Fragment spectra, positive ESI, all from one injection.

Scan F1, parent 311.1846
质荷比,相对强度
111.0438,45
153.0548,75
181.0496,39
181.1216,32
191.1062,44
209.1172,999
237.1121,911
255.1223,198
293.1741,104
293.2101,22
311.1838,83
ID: C17H27O5+; most likely C17H26O5 as [M+H]+. No structure assigned. Retention 4.2 min.
Assigned peaks: 111.0438 C6H7O2+ | 153.0548 C8H9O3+ | 191.1062 C12H15O2+ | 209.1172 C12H17O3+ | 237.1121 C13H17O4+ (C4H10O lost) | 255.1223 C13H19O5+ (C4H8 lost) | 293.1741 C17H25O4+ (H2O lost) | 311.1838 precursor

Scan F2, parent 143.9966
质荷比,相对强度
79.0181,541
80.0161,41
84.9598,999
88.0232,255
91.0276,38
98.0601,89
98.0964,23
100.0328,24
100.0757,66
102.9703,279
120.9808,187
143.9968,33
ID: Likely calcium adduct ion: CaC3H6NO3+. Retention 3.6 min.

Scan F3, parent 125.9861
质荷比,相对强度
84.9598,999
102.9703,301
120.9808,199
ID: Likely calcium adduct ion: CaC3H4NO2+. Retention 4.1 min.

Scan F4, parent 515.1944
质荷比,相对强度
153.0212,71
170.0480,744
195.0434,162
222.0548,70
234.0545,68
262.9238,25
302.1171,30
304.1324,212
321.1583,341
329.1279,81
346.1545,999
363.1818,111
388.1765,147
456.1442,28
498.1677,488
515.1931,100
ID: Tentatively NC(=NCCCCCCNc1ncnc(Nc2ccc(Cl)cc2)n1)N=C(N)Nc1ccc(Cl)cc1 (C23H28Cl2N10, [M+H]+). Retention 3.8 min.
Candidates for C23H28Cl2N10 [M+H]+, with the chance of each: NC(=NCCCCCCNc1ncnc(Nc2ccc(Cl)cc2)n1)N=C(N)Nc1ccc(Cl)cc1, p=54% | other, p=46%
Assigned peaks: 153.0212 C7H6ClN2+ | 170.0480 C7H9ClN3+ | 195.0434 C8H8ClN4+ | 234.0545 C10H9ClN5+ | 304.1324 C15H19ClN5+ | 363.1818 C16H24ClN8+ | 388.1765 C17H23ClN9+ | 498.1677 C23H26Cl2N9+ (NH3 lost) | 515.1931 precursor

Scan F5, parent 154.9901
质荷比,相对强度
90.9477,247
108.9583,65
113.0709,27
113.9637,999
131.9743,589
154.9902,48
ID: Reads as inorganic or metal-containing ion. Retention 4.2 min.

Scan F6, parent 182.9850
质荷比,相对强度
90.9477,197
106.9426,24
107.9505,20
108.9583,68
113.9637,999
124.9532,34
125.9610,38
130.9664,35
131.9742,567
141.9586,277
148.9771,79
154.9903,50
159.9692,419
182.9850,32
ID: Likely iron adduct ion: FeC5H7N2O2+. Retention 4.3 min.

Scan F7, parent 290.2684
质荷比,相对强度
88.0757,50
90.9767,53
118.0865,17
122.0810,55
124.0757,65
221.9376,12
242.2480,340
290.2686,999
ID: C16H36NO3+; most likely C16H35NO3 as [M+H]+. No structure assigned. Likely class: Organonitrogen compounds. Retention 4.1 min.
Candidates for C16H35NO3 [M+H]+, with the chance of each: N,N-bis(2-hydroxyethyl)dodecan-1-amine oxide, CCCCCCCCCCCC[N+]([O-])(CCO)CCO, p=46% | other, p=54%
Assigned peaks: 88.0757 C4H10NO+ | 118.0865 C5H12NO2+ | 122.0810 C4H12NO3+ | 242.2480 C15H32NO+ (CH4O2 lost) | 290.2686 precursor

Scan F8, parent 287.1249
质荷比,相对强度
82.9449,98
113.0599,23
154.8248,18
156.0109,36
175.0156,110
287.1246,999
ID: Composition C15H20NaO4+; not identified further. This scan alone may not settle the call. Retention 3.5 min.

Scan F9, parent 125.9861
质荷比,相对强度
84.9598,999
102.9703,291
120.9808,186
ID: Likely calcium adduct ion: CaC3H4NO2+. Retention 3.6 min.

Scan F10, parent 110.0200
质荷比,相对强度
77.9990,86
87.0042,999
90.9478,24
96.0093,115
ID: Likely magnesium adduct ion: MgC2H4N3O+. Retention 3.8 min.

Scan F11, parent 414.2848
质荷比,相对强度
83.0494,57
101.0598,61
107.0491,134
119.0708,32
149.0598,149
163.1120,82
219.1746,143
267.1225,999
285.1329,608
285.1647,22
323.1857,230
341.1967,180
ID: Composition C22H40NO6+; not identified further. Some main peaks are unassigned, so the spectrum may be mixed. Retention 4.3 min.

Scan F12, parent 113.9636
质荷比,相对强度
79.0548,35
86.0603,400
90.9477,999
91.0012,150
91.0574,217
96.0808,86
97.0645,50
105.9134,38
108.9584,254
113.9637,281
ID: No formula scored well. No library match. Retention 4.0 min.

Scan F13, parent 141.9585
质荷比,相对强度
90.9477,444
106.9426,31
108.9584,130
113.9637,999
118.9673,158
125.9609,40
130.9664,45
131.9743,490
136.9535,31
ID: Reads as inorganic or metal-containing ion. Retention 4.1 min.

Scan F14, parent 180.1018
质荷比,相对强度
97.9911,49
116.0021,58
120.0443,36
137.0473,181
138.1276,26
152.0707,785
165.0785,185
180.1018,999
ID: Tentatively ethyl 4-(methylamino)benzoate, CCOC(=O)c1ccc(NC)cc1 (C10H13NO2, [M+H]+). Likely class: Benzene and substituted derivatives. Retention 3.7 min.
Candidates for C10H13NO2 [M+H]+, with the chance of each: ethyl 4-(methylamino)benzoate, CCOC(=O)c1ccc(NC)cc1, p=54% | other, p=46%
Assigned peaks: 120.0443 C7H6NO+ (C3H8O lost) | 137.0473 C7H7NO2+• | 152.0707 C8H10NO2+ (C2H4 lost) | 165.0785 C9H11NO2+• | 180.1018 precursor

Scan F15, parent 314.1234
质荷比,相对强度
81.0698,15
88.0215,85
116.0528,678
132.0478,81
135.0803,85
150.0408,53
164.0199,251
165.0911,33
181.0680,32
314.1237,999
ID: Ranked ion formulas (unconfirmed): C15H24NO2S2+ (score 0.66, explains 91%). The first would be C15H23NO2S2 as [M+H]+. If C15H24NO2S2+: fragment formulas: 181.0680 C10H13OS+, 165.0911 C10H13O2+, 164.0199 C5H10NOS2+, 150.0408 C5H12NS2+, 135.0803 C9H11O+, 132.0478 C5H10NOS+, 116.0528 C5H10NS+, 88.0215 C3H6NS+. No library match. Retention 4.1 min.

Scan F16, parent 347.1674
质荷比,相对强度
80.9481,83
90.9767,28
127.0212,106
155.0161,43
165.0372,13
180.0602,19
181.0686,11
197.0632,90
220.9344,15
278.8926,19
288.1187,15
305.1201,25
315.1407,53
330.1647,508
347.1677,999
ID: Precursor loses CH4O to 315.1407. Ranked ion formulas (unconfirmed): C20H27O3S+ (score 0.30, explains 76%). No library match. Retention 4.0 min.

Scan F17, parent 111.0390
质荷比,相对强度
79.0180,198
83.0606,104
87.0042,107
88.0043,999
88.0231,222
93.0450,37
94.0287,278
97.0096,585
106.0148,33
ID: No formula scored well. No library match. Retention 4.0 min.

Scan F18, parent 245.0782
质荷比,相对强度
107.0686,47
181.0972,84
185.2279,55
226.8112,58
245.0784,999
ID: Ion formula probably C12H14NaO4+. Retention 4.0 min.

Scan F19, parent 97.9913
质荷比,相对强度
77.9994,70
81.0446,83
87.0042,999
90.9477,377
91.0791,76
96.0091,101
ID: Likely magnesium adduct ion: MgC2H4NS+. This scan alone may not settle the call. Retention 3.9 min.

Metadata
Organism or sample type: Homo sapiens
Instrument: Q Exactive
Study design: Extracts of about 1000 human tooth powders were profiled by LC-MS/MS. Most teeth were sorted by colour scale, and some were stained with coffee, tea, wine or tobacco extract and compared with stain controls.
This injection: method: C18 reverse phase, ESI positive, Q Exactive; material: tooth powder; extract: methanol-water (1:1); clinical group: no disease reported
Title: phase2 1000 teeth
MassIVE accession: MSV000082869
